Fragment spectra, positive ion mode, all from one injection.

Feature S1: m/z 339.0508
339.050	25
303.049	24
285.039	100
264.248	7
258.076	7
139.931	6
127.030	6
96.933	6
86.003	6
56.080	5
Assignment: Ion formula probably C18H11O7+. This scan alone may not settle the call. Estimated probability 0.74. Eluted at 138 s.
Assigned peaks: 339.050 C18H11O7+ precursor; 285.039 C15H9O6+ (loss of C3H2O)

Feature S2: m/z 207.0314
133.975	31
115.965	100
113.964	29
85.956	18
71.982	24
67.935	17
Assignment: Likely inorganic or metal-containing ion. Estimated probability 0.65. Eluted at 161 s.

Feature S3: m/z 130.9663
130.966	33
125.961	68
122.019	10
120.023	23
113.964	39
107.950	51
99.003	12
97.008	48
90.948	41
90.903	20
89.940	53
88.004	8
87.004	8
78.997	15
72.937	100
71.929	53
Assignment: Probably not a sample metabolite as such: iron adduct ion, FeC2H5NO2+. Estimated probability 0.97. Eluted at 589 s.

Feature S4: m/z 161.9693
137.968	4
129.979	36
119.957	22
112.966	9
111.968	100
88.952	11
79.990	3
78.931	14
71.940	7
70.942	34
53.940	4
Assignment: Likely inorganic or metal-containing ion. Estimated probability 0.80. Eluted at 845 s.

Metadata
MS platform: Q Exactive
Method: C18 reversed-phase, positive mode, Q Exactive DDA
Run type: blank
Project: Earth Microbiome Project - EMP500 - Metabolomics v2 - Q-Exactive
